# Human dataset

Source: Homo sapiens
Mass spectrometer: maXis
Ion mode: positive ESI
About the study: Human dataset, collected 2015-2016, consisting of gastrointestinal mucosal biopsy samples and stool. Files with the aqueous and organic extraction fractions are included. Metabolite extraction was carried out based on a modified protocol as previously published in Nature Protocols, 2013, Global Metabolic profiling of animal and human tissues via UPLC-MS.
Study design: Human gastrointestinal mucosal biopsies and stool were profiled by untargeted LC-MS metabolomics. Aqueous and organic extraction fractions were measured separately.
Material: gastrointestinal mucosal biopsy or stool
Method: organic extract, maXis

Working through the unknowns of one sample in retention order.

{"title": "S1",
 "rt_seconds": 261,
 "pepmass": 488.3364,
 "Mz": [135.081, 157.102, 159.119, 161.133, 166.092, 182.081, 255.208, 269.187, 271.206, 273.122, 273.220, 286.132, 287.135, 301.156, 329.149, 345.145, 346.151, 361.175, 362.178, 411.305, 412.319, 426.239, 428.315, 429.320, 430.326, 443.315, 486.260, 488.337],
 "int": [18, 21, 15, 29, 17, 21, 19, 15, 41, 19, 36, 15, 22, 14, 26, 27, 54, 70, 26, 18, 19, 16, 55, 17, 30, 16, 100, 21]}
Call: Mass differences fit CH3NO to 443.315, C2H4O2 to 428.315. Ion C29H46NO5+, likely [M+H]+ of C29H45NO5; structure open. Some main peaks are unassigned, so the spectrum may be mixed.

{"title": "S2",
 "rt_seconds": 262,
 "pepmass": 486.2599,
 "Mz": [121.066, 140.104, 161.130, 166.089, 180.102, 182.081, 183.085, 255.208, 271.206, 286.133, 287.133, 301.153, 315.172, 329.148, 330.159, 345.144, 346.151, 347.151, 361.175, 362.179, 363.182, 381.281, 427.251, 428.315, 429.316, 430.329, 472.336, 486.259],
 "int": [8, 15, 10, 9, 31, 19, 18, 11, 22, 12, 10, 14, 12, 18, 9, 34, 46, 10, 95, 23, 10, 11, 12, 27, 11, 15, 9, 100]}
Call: Ion C26H36N3O6+, likely [M+H]+ of C26H35N3O6; structure open. This scan alone may not settle the call. Estimated probability 0.70.

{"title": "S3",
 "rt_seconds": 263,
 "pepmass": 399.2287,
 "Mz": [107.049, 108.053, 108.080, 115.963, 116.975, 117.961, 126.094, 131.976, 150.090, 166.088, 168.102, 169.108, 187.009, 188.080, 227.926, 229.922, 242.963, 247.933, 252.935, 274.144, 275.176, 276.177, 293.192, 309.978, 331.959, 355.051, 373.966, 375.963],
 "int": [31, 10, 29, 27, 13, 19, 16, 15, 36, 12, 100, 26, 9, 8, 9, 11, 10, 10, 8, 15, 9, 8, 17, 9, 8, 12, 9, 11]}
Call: Ion C23H31N2O4+, likely [M+H]+ of C23H30N2O4; structure open. This scan alone may not settle the call. Estimated probability 0.83.

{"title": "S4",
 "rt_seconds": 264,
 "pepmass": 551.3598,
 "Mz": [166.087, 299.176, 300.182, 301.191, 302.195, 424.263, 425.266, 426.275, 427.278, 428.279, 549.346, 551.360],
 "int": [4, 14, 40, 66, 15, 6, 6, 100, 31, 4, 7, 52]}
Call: Ion formula probably C32H47N4O4+. Estimated probability 0.50.

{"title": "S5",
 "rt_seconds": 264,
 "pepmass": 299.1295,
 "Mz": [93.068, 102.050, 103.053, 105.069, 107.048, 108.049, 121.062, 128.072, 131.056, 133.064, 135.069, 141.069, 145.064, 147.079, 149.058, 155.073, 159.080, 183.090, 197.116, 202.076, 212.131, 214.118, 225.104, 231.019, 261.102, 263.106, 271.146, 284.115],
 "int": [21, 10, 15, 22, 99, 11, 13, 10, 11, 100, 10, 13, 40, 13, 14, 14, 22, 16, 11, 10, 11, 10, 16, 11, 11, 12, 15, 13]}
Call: Mass differences fit 2 H2O to 263.106. Ion formula probably C18H19O4+. Estimated probability 0.84.
Chance of each structure for C18H18O4 [M+H]+: Enterolactone, O=C1OCC(Cc2cccc(O)c2)C1Cc1cccc(O)c1 28%; 3,4-bis[(4-hydroxyphenyl)methyl]oxolan-2-one, O=C1OCC(Cc2ccc(O)cc2)C1Cc1ccc(O)cc1 3%; something else 69%

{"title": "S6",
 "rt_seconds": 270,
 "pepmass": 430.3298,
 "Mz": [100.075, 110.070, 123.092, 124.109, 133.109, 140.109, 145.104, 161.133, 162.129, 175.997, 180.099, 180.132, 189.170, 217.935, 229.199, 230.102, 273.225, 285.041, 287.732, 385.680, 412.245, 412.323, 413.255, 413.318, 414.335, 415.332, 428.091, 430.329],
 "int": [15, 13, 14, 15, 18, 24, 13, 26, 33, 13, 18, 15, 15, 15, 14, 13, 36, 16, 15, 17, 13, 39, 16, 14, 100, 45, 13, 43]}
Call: Ion formula probably C27H44NO3+. Some main peaks are unassigned, so the spectrum may be mixed.

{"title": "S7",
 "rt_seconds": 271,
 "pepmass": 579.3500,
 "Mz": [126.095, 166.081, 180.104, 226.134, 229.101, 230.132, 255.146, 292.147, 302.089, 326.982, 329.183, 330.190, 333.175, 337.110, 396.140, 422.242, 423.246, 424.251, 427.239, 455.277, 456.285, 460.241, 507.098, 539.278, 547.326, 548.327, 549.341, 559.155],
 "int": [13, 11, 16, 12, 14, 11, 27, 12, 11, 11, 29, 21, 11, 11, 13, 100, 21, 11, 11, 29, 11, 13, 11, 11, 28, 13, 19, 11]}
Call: Mass differences fit CH2O to 549.341, CH4O to 547.326.

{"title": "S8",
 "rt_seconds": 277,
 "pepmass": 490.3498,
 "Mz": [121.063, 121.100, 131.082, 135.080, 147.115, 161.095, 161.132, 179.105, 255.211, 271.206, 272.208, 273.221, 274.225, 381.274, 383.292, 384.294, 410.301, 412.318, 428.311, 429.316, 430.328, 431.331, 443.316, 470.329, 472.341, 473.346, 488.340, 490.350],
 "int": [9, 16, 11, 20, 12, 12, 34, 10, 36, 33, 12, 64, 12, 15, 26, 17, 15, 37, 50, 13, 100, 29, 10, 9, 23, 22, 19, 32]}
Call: Mass differences fit H2O to 472.341, C2H4O2 to 430.328. Assigned ions: 430.328 C27H44NO3+, 273.221 C19H29O+. Ion C29H48NO5+, likely [M+H]+ of C29H47NO5; structure open. Likely class: Steroids and steroid derivatives. Estimated probability 0.86.
Chance of each structure for C29H47NO5 [M+H]+: CC(=O)OC1CC(CO)CNC12OC1CC3C4CCC5CC(O)CCC5(C)C4CCC3(C)C1C2C (in silico) 10%; CC(=O)OC1CCC2(C)C(CCC3C2CCC2(C)C3CC3OC4(NCC(CO)CC4O)C(C)C32)C1 (in silico) 3%; something else 87%

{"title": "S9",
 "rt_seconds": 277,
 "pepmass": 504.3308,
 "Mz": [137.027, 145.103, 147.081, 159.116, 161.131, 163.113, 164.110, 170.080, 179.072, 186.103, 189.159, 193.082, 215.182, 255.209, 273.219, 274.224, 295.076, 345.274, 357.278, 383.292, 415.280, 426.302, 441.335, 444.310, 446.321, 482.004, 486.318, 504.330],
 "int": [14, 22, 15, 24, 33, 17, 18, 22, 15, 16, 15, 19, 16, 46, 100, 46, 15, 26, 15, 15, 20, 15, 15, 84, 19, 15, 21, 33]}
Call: Mass differences fit H2O to 486.318, C2H4O2 to 444.310. Fragments: 444.310 C27H42NO4+, 273.219 C19H29O+. Ion C29H46NO6+, likely [M+H]+ of C29H45NO6; structure open. Likely class: Steroids and steroid derivatives. Estimated probability 0.89.
Chance of each structure for C29H45NO6 [M+H]+: CC(=O)OC1CC(C(=O)O)CNC12OC1CC3C4CCC5CC(O)CCC5(C)C4CCC3(C)C1C2C (in silico) 11%; something else 89%

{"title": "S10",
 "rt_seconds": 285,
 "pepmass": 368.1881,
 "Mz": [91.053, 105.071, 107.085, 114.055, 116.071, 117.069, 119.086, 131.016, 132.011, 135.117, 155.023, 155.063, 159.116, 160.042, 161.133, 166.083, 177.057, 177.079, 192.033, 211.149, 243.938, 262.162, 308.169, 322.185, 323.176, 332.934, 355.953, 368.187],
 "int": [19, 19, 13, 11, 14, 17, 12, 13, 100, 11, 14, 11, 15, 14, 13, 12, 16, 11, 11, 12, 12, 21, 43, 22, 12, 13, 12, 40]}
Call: Mass differences fit C2H4O2 to 308.169. Fragments: 322.185 C18H28NO2S+, 308.169 C17H26NO2S+, 132.011 C4H6NO2S+. Ion formula probably C19H30NO4S+. Estimated probability 0.54.

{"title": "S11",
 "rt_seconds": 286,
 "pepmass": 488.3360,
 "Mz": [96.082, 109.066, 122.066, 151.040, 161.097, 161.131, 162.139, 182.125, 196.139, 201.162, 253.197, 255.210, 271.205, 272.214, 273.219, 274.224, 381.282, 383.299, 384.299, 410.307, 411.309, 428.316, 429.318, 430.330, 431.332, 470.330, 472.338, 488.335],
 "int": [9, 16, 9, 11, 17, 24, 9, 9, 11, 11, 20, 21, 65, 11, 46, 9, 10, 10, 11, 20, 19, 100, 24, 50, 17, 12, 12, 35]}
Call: Mass differences fit C2H4O2 to 428.316. Peaks explained: 430.330 C27H44NO3+, 428.316 C27H42NO3+, 273.219 C19H29O+, 271.205 C19H27O+, 255.210 C19H27+, 161.131 C12H17+. Ion C29H46NO5+, likely [M+H]+ of C29H45NO5; structure open. Likely class: Steroids and steroid derivatives. Estimated probability 0.87.
Chance of each structure for C29H45NO5 [M+H]+: CC(=O)OC1CCC2(C)C(CCC3C2CCC2(C)C3CC3OC4(OCC(C)CC4=NO)C(C)C32)C1 16%; CC(=O)OC1CCC2(C)C(CCC3C2CCC2(C)C3CC3OC4(CC(C)CO4)C(=NO)C(C)C32)C1 5%; something else 79%

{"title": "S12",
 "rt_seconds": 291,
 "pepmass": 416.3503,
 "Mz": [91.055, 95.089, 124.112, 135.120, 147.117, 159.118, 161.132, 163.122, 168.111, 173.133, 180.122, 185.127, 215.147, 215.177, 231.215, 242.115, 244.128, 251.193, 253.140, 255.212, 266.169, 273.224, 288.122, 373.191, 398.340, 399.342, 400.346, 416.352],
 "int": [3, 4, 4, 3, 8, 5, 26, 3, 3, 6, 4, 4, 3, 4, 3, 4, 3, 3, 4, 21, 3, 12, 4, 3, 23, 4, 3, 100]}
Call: Mass differences fit H2O to 398.340. Peaks explained: 398.340 C27H44NO+, 161.132 C12H17+. Tentatively Tomatidine, CC1CCC2(NC1)OC1CC3C4CCC5CC(O)CCC5(C)C4CCC3(C)C1C2C (C27H45NO2, [M+H]+).

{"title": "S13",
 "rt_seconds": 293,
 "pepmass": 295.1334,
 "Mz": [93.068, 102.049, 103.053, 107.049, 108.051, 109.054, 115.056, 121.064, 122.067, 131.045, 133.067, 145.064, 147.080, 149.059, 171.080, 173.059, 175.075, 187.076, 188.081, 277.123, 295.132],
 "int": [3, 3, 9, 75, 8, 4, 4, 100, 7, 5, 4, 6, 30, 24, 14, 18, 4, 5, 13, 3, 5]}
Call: Ion C19H19O3+, likely [M+H]+ of C19H18O3; structure open. Estimated probability 0.72.

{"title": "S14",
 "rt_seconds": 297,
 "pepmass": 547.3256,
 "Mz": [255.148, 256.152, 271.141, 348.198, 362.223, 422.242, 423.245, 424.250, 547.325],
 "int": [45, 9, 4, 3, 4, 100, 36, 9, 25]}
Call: Ion C32H43N4O4+, likely [M+H]+ of C32H42N4O4; structure open. Likely class: Tetrapyrroles and derivatives. Estimated probability 0.79.

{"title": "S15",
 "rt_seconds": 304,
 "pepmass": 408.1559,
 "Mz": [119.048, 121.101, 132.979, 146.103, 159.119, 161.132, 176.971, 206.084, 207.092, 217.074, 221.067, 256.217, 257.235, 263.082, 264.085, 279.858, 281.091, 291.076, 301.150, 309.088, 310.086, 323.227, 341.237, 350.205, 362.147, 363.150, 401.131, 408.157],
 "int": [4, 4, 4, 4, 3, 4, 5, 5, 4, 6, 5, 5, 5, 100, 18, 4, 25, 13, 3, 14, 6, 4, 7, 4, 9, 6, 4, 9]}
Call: Ion C22H22N3O5+, likely [M+H]+ of C22H21N3O5; structure open. Estimated probability 0.81.
Chance of each structure for C22H21N3O5 [M+H]+: CC(C)C(NC(=O)c1cc2c([nH]c3ccccc32)c(-c2ccc(CO)o2)n1)C(=O)O (in silico) 21%; something else 79%

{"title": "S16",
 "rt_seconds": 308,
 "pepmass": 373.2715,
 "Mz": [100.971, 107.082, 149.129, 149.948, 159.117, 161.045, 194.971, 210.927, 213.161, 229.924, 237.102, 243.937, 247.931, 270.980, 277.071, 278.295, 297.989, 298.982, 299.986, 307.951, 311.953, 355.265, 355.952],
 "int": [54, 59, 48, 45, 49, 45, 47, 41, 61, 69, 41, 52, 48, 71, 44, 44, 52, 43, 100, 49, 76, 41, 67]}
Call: Ion formula probably C24H37O3+. This scan alone may not settle the call. Some main peaks are unassigned, so the spectrum may be mixed.

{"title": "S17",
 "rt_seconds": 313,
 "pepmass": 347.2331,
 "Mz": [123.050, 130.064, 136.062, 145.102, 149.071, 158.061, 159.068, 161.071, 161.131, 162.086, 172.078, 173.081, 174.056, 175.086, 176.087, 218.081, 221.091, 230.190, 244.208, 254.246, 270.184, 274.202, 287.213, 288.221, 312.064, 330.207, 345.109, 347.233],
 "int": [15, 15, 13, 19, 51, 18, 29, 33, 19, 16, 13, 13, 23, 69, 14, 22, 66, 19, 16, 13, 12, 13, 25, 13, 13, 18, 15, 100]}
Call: Mass differences fit NH3 to 330.207, C2H4O2 to 287.213. Assigned ions: 221.091 C11H13N2O3+, 175.086 C10H11N2O+, 161.071 C9H9N2O+, 149.071 C8H9N2O+. Ion formula probably C20H31N2O3+. Estimated probability 0.52.

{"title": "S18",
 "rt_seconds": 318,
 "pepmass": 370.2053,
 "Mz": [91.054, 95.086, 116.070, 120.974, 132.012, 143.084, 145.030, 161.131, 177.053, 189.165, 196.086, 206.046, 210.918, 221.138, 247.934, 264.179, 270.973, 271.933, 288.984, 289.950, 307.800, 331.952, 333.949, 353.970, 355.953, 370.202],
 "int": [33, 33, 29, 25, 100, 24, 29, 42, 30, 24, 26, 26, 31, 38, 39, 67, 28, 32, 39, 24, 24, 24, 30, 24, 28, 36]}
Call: Low-mass fragments fit 116.070 C5H10NO2+, 95.086 C7H11+. Formula candidates: C19H32NO4S+ (53% of fragment height).

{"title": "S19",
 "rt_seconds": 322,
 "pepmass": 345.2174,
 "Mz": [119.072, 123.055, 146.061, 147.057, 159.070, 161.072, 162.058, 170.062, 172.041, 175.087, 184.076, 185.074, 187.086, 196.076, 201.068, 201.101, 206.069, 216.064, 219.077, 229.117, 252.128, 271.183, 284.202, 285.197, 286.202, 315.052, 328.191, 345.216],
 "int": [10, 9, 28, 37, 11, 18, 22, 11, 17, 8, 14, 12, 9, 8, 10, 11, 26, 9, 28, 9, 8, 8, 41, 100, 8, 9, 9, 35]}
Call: Mass differences fit C2H4O2 to 285.197. Ion C20H29N2O3+, likely [M+H]+ of C20H28N2O3; structure open. Estimated probability 0.82.
